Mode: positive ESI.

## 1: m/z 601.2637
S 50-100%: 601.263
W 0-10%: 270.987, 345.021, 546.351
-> Ion formula probably C30H42NaO11+. A better scan would help confirm this. Observed at 431 s.
Annotated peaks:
- 345.021: C14H10NaO9+
- 601.263: C30H42NaO11+ precursor

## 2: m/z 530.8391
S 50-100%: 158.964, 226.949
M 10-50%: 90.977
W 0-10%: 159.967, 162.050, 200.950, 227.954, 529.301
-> Reads as salt cluster ion (C5H9O12Cl2Na7K+). Observed at 662 s.

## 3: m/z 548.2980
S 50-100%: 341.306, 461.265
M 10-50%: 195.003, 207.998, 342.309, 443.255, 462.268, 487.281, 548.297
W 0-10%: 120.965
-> A weak lead: LPS 18:0, C24H48NO9P, [M+Na]+. Observed at 441 s.
Annotated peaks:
- 195.003: C3H9NaO6P+
- 207.998: C3H8NNaO6P+
- 341.306: C21H41O3+
- 461.265: C21H43NaO7P+ (C3H5NO2 lost)
- 487.281: C23H45NaO7P+ (CH3NO2 lost)
- 548.297: C24H48NNaO9P+ precursor

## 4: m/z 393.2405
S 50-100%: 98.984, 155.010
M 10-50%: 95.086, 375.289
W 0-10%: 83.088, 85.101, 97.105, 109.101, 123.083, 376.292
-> Ion formula C19H38O6P+; adduct and structure open. Class: Glycerophospholipids. Observed at 448 s.
Annotated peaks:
- 95.086: C7H11+
- 98.984: H4O4P+
- 109.101: C8H13+
- 155.010: C3H8O5P+

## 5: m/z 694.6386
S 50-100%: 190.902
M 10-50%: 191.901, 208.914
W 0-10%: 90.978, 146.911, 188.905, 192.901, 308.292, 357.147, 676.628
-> Reads as inorganic or metal-containing ion. Observed at 621 s.

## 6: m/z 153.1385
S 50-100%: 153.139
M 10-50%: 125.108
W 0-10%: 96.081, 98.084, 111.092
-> Ion formula C9H17N2+; adduct and structure open. Class: Azepanes. Observed at 659 s.
Annotated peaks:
- 96.081: C6H10N+ (C3H7N lost)
- 111.092: C6H11N2+ (C3H6 lost)
- 153.139: C9H17N2+ precursor

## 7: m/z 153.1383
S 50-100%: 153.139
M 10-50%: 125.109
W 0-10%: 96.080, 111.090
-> Ion formula probably C9H17N2+. A better scan would help confirm this. Observed at 594 s.

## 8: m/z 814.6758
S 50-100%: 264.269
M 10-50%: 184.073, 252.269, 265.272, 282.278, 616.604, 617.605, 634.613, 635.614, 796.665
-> Losses from the precursor: H2O to 796.665, C6H12O6 to 634.613. Observed at 583 s.

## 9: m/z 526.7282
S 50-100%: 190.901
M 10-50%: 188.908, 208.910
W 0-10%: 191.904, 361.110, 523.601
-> Reads as inorganic or metal-containing ion. Observed at 639 s.

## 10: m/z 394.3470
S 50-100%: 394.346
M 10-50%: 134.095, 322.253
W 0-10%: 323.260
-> Tentatively DODPA, CC(C)(C)CC(C)(C)c1ccc(Nc2ccc(C(C)(C)CC(C)(C)C)cc2)cc1 (C28H43N, [M+H]+). Class: Benzene and substituted derivatives. Observed at 603 s.
Possible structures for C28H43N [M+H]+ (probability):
- DODPA, CC(C)(C)CC(C)(C)c1ccc(Nc2ccc(C(C)(C)CC(C)(C)C)cc2)cc1, p=69%
- CCCCCC(C)(C)c1ccc(Nc2ccc(C(C)(C)CCCCC)cc2)cc1, p=12%
- CCC(C)(C)C(C)(C)c1ccc(Nc2ccc(C(C)(C)C(C)(C)CC)cc2)cc1, p=4%
- none of these, p=15%
Annotated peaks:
- 322.253: C23H32N+ (C5H12 lost)
- 323.260: C23H33N+•
- 394.346: C28H44N+ precursor

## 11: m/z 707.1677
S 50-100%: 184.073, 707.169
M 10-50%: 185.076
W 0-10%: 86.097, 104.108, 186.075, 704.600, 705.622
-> Reads as siloxane background ion. A better scan would help confirm this. Observed at 590 s.

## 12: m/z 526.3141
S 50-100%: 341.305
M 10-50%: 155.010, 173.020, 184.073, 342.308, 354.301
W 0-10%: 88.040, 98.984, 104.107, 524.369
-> A weak lead: LPS 18:0, C24H48NO9P, [M+H]+. Observed at 440 s.
Annotated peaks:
- 88.040: C3H6NO2+
- 98.984: H4O4P+
- 104.107: C5H14NO+
- 155.010: C3H8O5P+
- 173.020: C3H10O6P+
- 184.073: C5H15NO4P+
- 341.305: C21H41O3+
- 354.301: C21H40NO3+

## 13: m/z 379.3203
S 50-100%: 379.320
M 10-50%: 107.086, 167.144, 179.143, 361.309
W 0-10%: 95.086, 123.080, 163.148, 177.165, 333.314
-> Likely formula C24H42O3 ([M+H]+, ion C24H43O3+). Observed at 560 s.
Possible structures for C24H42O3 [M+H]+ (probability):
- CCCCCc1oc(CCCCCCCCCCCCC(=O)O)c(C)c1C, p=47%
- 13-(5-hexyl-4-methylfuran-2-yl)tridecanoic acid, CCCCCCc1oc(CCCCCCCCCCCCC(=O)O)cc1C, p=5%
- 15-(2,6,6-trimethyl-3-oxocyclohexen-1-yl)pentadecanoic acid, CC1=C(CCCCCCCCCCCCCCC(=O)O)C(C)(C)CCC1=O, p=4%
- none of these, p=44%
Annotated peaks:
- 95.086: C7H11+
- 107.086: C8H11+
- 123.080: C8H11O+
- 163.148: C12H19+
- 167.144: C11H19O+
- 179.143: C12H19O+
- 379.320: C24H43O3+ precursor

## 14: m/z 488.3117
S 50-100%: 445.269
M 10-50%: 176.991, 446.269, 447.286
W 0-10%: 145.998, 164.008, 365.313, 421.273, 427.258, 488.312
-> Likely the lipid LPE O-18:1 (C23H48NO6P, [M+Na]+). Observed at 437 s.
Annotated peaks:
- 145.998: C2H6NNaO3P+
- 427.258: C21H41NaO5P+ (C2H7NO lost)
- 445.269: C21H43NaO6P+ (C2H5N lost)
- 447.286: C23H44O6P+ (H4NNa lost)
- 488.312: C23H48NNaO6P+ precursor

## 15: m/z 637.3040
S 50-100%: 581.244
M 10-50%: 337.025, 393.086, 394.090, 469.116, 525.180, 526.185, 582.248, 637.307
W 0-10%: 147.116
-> Ion formula probably C33H51O8P2+. Observed at 505 s.
Possible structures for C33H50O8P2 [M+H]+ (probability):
- CC(C)(C)c1ccc(OP2(=O)OCC3(CO2)COP(=O)(Oc2ccc(C(C)(C)C)cc2C(C)(C)C)OC3)c(C(C)(C)C)c1, p=47%
- none of these, p=53%
Annotated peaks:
- 147.116: C11H15+
- 337.025: C18H10O5P+
- 393.086: C15H23O8P2+
- 469.116: C21H27O8P2+
- 525.180: C25H35O8P2+
- 581.244: C29H43O8P2+ (C4H8 lost)
- 637.307: C33H51O8P2+ precursor

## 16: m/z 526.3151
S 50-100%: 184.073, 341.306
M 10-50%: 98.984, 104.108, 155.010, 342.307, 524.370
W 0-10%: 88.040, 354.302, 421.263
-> A weak lead: LPS 18:0, C24H48NO9P, [M+H]+. Observed at 465 s.
Annotated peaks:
- 88.040: C3H6NO2+
- 98.984: H4O4P+
- 104.108: C5H14NO+
- 155.010: C3H8O5P+
- 184.073: C5H15NO4P+
- 341.306: C21H41O3+

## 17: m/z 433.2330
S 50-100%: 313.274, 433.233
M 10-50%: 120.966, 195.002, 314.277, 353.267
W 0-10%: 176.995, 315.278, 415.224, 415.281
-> Ion formula C19H39NaO7P+; adduct and structure open. Observed at 448 s.

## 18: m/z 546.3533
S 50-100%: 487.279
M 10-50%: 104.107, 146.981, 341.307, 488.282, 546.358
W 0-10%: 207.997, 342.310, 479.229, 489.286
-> A weak lead: LPC 18:0, C26H54NO7P, [M+Na]+. Observed at 434 s.
Annotated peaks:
- 104.107: C5H14NO+
- 146.981: C2H5NaO4P+
- 207.997: C3H8NNaO6P+
- 341.307: C24H39N+•
- 487.279: C23H45NaO7P+ (C3H9N lost)
- 546.358: C26H54NNaO7P+ precursor

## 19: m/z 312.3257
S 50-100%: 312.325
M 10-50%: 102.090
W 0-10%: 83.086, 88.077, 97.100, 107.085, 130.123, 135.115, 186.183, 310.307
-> Likely formula C20H41NO ([M+H]+, ion C20H42NO+). Observed at 573 s.

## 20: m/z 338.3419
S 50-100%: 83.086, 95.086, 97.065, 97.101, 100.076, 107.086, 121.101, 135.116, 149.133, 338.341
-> Likely formula C22H43NO ([M+H]+, ion C22H44NO+). Class: Fatty Acyls. Observed at 607 s.
Annotated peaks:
- 83.086: C6H11+
- 95.086: C7H11+
- 97.065: C6H9O+
- 97.101: C7H13+
- 100.076: C5H10NO+
- 107.086: C8H11+
- 121.101: C9H13+
- 135.116: C10H15+
- 149.133: C11H17+
- 338.341: C22H44NO+ precursor

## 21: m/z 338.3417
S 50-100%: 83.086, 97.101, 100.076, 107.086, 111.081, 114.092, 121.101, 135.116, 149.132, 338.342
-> Likely formula C22H43NO ([M+H]+, ion C22H44NO+). Class: Fatty Acyls. Observed at 573 s.
Annotated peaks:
- 83.086: C6H11+
- 97.101: C7H13+
- 100.076: C5H10NO+
- 107.086: C8H11+
- 111.081: C7H11O+
- 114.092: C6H12NO+
- 121.101: C9H13+
- 135.116: C10H15+
- 149.132: C11H17+
- 338.342: C22H44NO+ precursor

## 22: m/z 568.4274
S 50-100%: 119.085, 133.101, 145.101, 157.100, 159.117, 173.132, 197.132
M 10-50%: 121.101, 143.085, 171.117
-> Fragments with one fitting formula: 171.117 C13H15+, 159.117 C12H15+, 145.101 C11H13+, 143.085 C11H11+, 133.101 C10H13+, 121.101 C9H13+, 119.085 C9H11+. Observed at 581 s.

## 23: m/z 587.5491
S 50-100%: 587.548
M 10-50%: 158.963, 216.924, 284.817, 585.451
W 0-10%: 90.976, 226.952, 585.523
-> Reads as inorganic or metal-containing ion. Observed at 661 s.

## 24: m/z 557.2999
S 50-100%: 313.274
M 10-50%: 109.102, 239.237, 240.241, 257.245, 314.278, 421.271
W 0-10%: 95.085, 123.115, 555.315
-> A weak lead: SQMG 16:0, C25H48O11S, [M+H]+. Another ion of the same compound would help confirm this. Observed at 433 s.
Annotated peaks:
- 95.085: C7H11+
- 109.102: C8H13+
- 239.237: C16H31O+
- 313.274: C19H37O3+

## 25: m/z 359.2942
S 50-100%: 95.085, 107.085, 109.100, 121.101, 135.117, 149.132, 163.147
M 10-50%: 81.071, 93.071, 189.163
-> Tentatively Lithocholic acid, CC(CCC(=O)O)C1CCC2C3CCC4CC(O)CCC4(C)C3CCC12C (C24H40O3, [M+H-H2O]+). Class: Steroids and steroid derivatives. Observed at 435 s.
Possible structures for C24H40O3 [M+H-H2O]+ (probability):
- Lithocholic acid, CC(CCC(=O)O)C1CCC2C3CCC4CC(O)CCC4(C)C3CCC12C, p=60%
- CC(CCC(=O)O)C1CCC2C3CCC4CCCC(O)C4(C)C3CCC12C, p=4%
- 7alpha-Hydroxy-5beta-cholan-24-oic Acid, CC(CCC(=O)O)C1CCC2C3C(O)CC4CCCCC4(C)C3CCC12C, p=3%
- none of these, p=33%
Annotated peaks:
- 81.071: C6H9+
- 93.071: C7H9+
- 95.085: C7H11+
- 107.085: C8H11+
- 109.100: C8H13+
- 121.101: C9H13+
- 135.117: C10H15+
- 149.132: C11H17+
- 163.147: C12H19+

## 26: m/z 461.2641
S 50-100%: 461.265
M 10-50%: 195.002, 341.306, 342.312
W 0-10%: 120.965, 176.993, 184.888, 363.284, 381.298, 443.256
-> Ion formula C21H43NaO7P+; adduct and structure open. Observed at 505 s.

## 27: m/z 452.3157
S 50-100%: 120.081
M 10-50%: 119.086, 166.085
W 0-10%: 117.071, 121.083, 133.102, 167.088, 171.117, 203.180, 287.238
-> A weak lead: FA 20:4 amide of phenylalanine, C29H41NO3, [M+H]+. Observed at 486 s.
Annotated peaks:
- 119.086: C9H11+
- 120.081: C8H10N+
- 171.117: C13H15+
- 203.180: C15H23+
- 287.238: C20H31O+

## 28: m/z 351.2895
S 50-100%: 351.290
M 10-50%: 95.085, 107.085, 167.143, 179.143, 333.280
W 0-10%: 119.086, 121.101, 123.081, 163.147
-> Tentatively 3,4-Dimethyl-5-pentyl-2-furanundecanoic acid, CCCCCc1oc(CCCCCCCCCCC(=O)O)c(C)c1C or a related isomer (C22H38O3, [M+H]+). Observed at 527 s.
Possible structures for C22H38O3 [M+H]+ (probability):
- 3,4-Dimethyl-5-pentyl-2-furanundecanoic acid, CCCCCc1oc(CCCCCCCCCCC(=O)O)c(C)c1C, p=41%
- 11-(5-hexyl-4-methylfuran-2-yl)undecanoic acid, CCCCCCc1oc(CCCCCCCCCCC(=O)O)cc1C, p=4%
- none of these, p=55%
Annotated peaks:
- 95.085: C7H11+
- 107.085: C8H11+
- 119.086: C9H11+
- 121.101: C9H13+
- 123.081: C8H11O+
- 163.147: C12H19+
- 167.143: C11H19O+
- 179.143: C12H19O+
- 333.280: C22H37O2+ (H2O lost)
- 351.290: C22H39O3+ precursor

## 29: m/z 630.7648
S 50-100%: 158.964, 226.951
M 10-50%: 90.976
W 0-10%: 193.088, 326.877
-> Reads as inorganic or metal-containing ion. Observed at 657 s.

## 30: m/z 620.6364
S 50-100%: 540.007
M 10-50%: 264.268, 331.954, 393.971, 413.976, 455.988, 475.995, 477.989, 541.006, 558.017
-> Reads as inorganic or metal-containing ion. A better scan would help confirm this. Observed at 622 s.

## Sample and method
Sample origin: Kyphosus vaigiensis
Acquired on: maXis
Preparation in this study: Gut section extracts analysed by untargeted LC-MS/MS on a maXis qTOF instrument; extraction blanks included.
This injection: treatment: Gracilaria diet; material: gut (foregut or midgut); setting: farmed
Title: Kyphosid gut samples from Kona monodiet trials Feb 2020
